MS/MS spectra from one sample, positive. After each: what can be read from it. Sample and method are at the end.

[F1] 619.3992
437.3425[160](C30H45O2+)  391.3359[123](C29H43+)  315.1587[77](C19H23O4+)  281.2258[66](C21H29+)  267.2103[57](C20H27+)  241.1956[69](C18H25+)  215.1812[53]  213.1643[78](C16H21+)  203.1793[287](C15H23+)  201.1644[129](C15H21+)  189.1628[87]  187.1476[256](C14H19+)  185.1324[60](C14H17+)  177.1635[316](C13H21+)  175.1485[93](C13H19+)  173.1330[75](C13H17+)  165.0545[340](C9H9O3+)  163.1491[54](C12H19+)  161.1327[104](C12H17+)  159.1169[73](C12H15+)  149.1322[212](C11H17+)  147.1173[150](C11H15+)  147.0439[999](C9H7O2+)  145.1016[80](C11H13+)  135.1167[184](C10H15+)  133.1013[190](C10H13+)  123.1171[52](C9H15+)  121.1012[236](C9H13+)  119.0862[135](C9H11+)  119.0495[71](C8H7O+)  109.1014[487](C8H13+)  107.0860[239](C8H11+)  105.0705[92](C8H9+)  95.0860[340](C7H11+)  93.0706[105](C7H9+)  81.0707[164](C6H9+)
What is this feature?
[M+H]+ of C39H54O6; a weak lead is 3-O-cis-Coumaroylmaslinic acid, CC1(C)CCC2(C(=O)O)CCC3(C)C(=CCC4C5(C)CC(O)C(OC(=O)C=Cc6ccc(O)cc6)C(C)(C)C5CCC43C)C2C1 or something close to it. Likely class: Prenol lipids. RT 6.9 min.
Candidates for C39H54O6 [M+H]+, with the chance of each: 3-O-cis-Coumaroylmaslinic acid, CC1(C)CCC2(C(=O)O)CCC3(C)C(=CCC4C5(C)CC(O)C(OC(=O)C=Cc6ccc(O)cc6)C(C)(C)C5CCC43C)C2C1, p=12% | CC1CCC2(C(=O)O)CCC3(C)C(=CCC4C5(C)CC(O)C(OC(=O)C=Cc6ccc(O)cc6)C(C)(C)C5CCC43C)C2C1C, p=7% | coumaroylhederagenin, CC1(C)CCC2(C(=O)O)CCC3(C)C(=CCC4C5(C)CCC(O)C(C)(COC(=O)C=Cc6ccc(O)cc6)C5CCC43C)C2C1, p=3% | none of these, p=78%

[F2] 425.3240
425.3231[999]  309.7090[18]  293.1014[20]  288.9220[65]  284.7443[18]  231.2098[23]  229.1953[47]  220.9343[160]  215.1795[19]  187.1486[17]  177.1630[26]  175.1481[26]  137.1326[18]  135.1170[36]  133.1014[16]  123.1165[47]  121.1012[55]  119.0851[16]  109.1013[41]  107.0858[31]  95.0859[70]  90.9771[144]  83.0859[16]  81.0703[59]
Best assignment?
Low-mass fragments fit 137.1326 C10H17+, 135.1170 C10H15+, 133.1014 C10H13+, 123.1165 C9H15+, 121.1012 C9H13+, 109.1013 C8H13+, 107.0858 C8H11+, 95.0859 C7H11+, 83.0859 C6H11+, 81.0703 C6H9+. RT 7.2 min.

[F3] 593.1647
593.1639[260](C31H29O12+ precursor)  561.1389[133](C30H25O11+)  543.1290[36]  529.1117[91]  501.1168[69]  473.1239[23]  401.1234[65](C21H21O8+)  393.0595[66]  389.1230[53](C20H21O8+)  387.1082[96](C20H19O8+)  386.0978[33]  385.0918[25]  379.0457[20]  371.1126[66](C20H19O7+)  370.1043[103](C20H18O7+•)  369.0963[166](C20H17O7+)  361.0339[34]  357.0960[114]  356.0893[20]  355.0807[67](C19H15O7+)  354.0726[43]  353.0651[99](C19H13O7+)  341.1028[22]  333.0393[28]  321.0373[46]  251.0912[36]  233.0444[109](C12H9O5+)  223.0601[90](C11H11O5+)  209.0437[23]  195.0650[999](C10H11O4+)  193.0491[21]  191.0338[70](C10H7O4+)  179.0335[25]  177.0546[25]  173.0230[52]  163.0389[36]
Which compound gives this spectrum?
Ion formula probably C31H29O12+. RT 6.0 min.

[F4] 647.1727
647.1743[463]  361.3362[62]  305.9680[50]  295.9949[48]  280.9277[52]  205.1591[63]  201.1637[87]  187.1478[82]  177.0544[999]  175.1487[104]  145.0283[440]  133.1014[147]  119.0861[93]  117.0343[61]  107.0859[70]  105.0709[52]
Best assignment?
Low-mass fragments fit 133.1014 C10H13+, 119.0861 C9H11+, 107.0859 C8H11+. RT 6.3 min.

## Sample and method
Organism or sample type: Stachytarpheta cayennensis
Mass spectrometer: Q Exactive
Preparation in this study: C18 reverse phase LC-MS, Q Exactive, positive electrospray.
This injection: extract: methanol-water (4:1); material: plant; method: C18 reverse phase, positive mode, Q Exactive; latitude and longitude as deposited: 21.62 N, 158.01 W
Study: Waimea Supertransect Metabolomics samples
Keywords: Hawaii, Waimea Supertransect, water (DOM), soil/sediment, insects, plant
